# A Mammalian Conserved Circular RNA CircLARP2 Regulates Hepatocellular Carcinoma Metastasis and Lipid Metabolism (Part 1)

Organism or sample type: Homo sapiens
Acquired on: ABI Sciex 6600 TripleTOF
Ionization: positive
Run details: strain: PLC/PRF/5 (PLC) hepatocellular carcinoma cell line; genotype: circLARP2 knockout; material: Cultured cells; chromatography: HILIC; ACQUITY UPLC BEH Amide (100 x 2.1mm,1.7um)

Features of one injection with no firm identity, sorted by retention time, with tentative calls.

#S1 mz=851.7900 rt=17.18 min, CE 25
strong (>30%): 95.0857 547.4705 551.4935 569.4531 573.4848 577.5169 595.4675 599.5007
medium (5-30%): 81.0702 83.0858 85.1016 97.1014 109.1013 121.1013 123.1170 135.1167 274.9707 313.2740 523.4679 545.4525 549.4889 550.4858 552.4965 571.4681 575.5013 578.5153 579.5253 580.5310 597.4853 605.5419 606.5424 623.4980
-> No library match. No formula scored well. Fragments with one fitting formula: 135.1167 C10H15+, 123.1170 C9H15+, 121.1013 C9H13+, 109.1013 C8H13+, 97.1014 C7H13+, 95.0857 C7H11+, 85.1016 C6H13+, 83.0858 C6H11+, 81.0702 C6H9+. The spectrum may be mixed.

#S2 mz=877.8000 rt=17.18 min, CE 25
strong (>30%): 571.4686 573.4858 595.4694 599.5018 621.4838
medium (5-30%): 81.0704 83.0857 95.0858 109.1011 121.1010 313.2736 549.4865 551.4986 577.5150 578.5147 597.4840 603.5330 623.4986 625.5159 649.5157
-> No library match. No formula scored well. Fragments with one fitting formula: 121.1010 C9H13+, 109.1011 C8H13+, 95.0858 C7H11+, 83.0857 C6H11+, 81.0704 C6H9+. The spectrum may be mixed.

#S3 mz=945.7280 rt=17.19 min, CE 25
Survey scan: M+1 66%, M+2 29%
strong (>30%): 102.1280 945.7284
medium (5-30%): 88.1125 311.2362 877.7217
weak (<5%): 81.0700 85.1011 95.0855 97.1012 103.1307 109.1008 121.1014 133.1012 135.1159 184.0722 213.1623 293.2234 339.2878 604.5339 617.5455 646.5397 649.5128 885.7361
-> Ion formula probably C59H102KO6+. This ion alone may not settle the call.

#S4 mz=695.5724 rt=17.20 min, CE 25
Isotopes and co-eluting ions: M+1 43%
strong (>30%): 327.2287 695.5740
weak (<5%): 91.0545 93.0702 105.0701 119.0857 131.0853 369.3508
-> Probably CE 20:4, C47H76O2, as [M+Na]+. (p = 0.77).
Peaks:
- 91.0545 = C7H7+
- 93.0702 = C7H9+
- 105.0701 = C8H9+
- 119.0857 = C9H11+
- 131.0853 = C10H11+
- 327.2287 = C20H32NaO2+
- 369.3508 = C27H45+
- 695.5740 = precursor

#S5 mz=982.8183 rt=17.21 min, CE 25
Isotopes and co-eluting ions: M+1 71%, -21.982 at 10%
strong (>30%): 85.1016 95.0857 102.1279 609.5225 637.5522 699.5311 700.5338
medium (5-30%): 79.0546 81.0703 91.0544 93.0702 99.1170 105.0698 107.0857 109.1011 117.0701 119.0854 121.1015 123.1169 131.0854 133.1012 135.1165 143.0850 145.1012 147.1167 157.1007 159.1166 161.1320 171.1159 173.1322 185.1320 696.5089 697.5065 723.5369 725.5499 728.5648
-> Ion formula probably C60H113KNO6+. This ion alone may not settle the call. (p = 0.81).
Peaks:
- 79.0546 = C6H7+
- 81.0703 = C6H9+
- 85.1016 = C6H13+
- 91.0544 = C7H7+
- 93.0702 = C7H9+
- 95.0857 = C7H11+
- 99.1170 = C7H15+
- 102.1279 = C6H16N+
- 105.0698 = C8H9+
- 107.0857 = C8H11+
- 109.1011 = C8H13+
- 117.0701 = C9H9+
- 119.0854 = C9H11+
- 121.1015 = C9H13+
- 123.1169 = C9H15+
- 131.0854 = C10H11+
- 133.1012 = C10H13+
- 135.1165 = C10H15+
- 143.0850 = C11H11+
- 145.1012 = C11H13+
- 147.1167 = C11H15+
- 157.1007 = C12H13+
- 159.1166 = C12H15+
- 161.1320 = C12H17+
- 171.1159 = C13H15+
- 173.1322 = C13H17+
- 185.1320 = C14H17+
- 609.5225 = C36H74KO4+
- 637.5522 = C38H78KO4+
- 696.5089 = C42H73KO5+•
- 697.5065 = C41H72KNO5+•
- 699.5311 = C42H76KO5+
- 725.5499 = C44H78KO5+

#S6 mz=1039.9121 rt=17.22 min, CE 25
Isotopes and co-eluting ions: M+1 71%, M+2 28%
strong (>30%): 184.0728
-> Ion formula probably C62H124N2O7P+. (p = 0.61).
Peaks:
- 184.0728 = C5H15NO4P+

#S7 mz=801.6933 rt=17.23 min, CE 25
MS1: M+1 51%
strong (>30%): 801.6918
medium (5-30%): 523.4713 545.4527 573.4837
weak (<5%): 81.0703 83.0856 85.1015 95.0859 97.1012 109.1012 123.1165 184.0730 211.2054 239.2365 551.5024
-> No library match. No formula scored well. Fragments with one fitting formula: 123.1165 C9H15+, 109.1012 C8H13+, 97.1012 C7H13+, 95.0859 C7H11+, 85.1015 C6H13+, 83.0856 C6H11+, 81.0703 C6H9+.

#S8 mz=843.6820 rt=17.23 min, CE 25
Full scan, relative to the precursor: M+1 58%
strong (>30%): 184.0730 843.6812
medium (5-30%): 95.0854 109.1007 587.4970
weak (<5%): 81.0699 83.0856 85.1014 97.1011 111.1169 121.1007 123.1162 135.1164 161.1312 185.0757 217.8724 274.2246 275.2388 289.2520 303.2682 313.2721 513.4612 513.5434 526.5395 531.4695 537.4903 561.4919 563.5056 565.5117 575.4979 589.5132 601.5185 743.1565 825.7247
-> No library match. No formula scored well. Fragments with one fitting formula: 135.1164 C10H15+, 121.1007 C9H13+, 111.1169 C8H15+, 109.1007 C8H13+, 97.1011 C7H13+, 95.0854 C7H11+, 85.1014 C6H13+, 83.0856 C6H11+, 81.0699 C6H9+.

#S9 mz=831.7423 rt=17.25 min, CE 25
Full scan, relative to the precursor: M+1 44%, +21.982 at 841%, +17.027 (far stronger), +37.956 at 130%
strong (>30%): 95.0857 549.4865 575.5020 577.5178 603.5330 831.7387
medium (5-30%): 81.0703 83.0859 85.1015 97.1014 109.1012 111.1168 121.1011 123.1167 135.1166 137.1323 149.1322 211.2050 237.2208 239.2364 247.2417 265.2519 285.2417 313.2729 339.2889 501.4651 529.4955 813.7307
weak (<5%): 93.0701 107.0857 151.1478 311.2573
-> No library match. No formula scored well. Fragments with one fitting formula: 149.1322 C11H17+, 137.1323 C10H17+, 135.1166 C10H15+, 123.1167 C9H15+, 121.1011 C9H13+, 111.1168 C8H15+, 109.1012 C8H13+, 97.1014 C7H13+, 95.0857 C7H11+, 85.1015 C6H13+, 83.0859 C6H11+, 81.0703 C6H9+.

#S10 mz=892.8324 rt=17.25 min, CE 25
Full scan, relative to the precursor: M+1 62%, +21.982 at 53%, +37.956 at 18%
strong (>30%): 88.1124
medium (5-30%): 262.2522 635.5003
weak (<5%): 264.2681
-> Ion formula probably C56H110NO6+. Likely class: Glycerolipids. (p = 0.90).
Peaks:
- 262.2522 = C18H32N+
- 264.2681 = C18H34N+

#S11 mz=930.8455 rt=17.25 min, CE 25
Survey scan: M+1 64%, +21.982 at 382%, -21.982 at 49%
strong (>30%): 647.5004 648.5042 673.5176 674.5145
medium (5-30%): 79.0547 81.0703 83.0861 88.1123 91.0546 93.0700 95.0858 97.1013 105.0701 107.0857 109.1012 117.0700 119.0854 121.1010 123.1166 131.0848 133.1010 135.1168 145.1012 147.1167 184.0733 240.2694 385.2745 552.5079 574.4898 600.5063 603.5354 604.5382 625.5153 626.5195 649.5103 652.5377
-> Ion formula probably C59H112NO6+.

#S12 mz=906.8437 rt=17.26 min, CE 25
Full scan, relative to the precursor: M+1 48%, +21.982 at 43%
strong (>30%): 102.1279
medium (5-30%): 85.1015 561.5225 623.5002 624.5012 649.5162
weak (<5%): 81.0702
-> Ion formula probably C57H112NO6+. (p = 0.59).
Peaks:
- 81.0702 = C6H9+
- 85.1015 = C6H13+

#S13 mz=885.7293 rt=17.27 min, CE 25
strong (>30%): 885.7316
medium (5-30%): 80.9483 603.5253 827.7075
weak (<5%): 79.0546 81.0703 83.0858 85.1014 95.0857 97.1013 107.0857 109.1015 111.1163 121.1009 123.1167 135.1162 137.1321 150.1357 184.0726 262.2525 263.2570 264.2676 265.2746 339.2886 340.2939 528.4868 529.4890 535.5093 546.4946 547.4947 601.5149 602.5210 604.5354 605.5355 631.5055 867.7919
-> Ion formula probably C57H98NaO5+. This ion alone may not settle the call.

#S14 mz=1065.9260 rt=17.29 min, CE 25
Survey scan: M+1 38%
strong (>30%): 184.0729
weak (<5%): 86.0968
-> Tentatively CCCCCCCCC=CCCCCCCCCCCCCCC(=O)NC(COP(=O)(O)OCC[N+](C)(C)C)C(C=CCCCCCCCCCCCC)OC(=O)CCCCCCCCCCCCCCCCC or a related isomer (C64H125N2O7P, [M+H]+). (p = 0.51).
Peaks:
- 86.0968 = C5H12N+
- 184.0729 = C5H15NO4P+

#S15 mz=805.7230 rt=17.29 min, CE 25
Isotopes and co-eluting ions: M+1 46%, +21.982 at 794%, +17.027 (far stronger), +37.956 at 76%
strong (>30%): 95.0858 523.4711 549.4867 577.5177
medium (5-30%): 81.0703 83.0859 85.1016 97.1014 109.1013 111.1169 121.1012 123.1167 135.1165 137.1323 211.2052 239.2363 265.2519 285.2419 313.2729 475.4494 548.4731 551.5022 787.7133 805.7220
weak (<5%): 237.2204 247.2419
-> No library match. No formula scored well. Fragments with one fitting formula: 137.1323 C10H17+, 135.1165 C10H15+, 123.1167 C9H15+, 121.1012 C9H13+, 111.1169 C8H15+, 109.1013 C8H13+, 97.1014 C7H13+, 95.0858 C7H11+, 85.1016 C6H13+, 83.0859 C6H11+, 81.0703 C6H9+.

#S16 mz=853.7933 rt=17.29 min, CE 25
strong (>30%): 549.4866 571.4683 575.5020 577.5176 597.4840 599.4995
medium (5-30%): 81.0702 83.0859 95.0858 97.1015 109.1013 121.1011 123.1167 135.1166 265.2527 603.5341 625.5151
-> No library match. No formula scored well. Fragments with one fitting formula: 135.1166 C10H15+, 123.1167 C9H15+, 121.1011 C9H13+, 109.1013 C8H13+, 97.1015 C7H13+, 95.0858 C7H11+, 83.0859 C6H11+, 81.0702 C6H9+. The spectrum may be mixed.
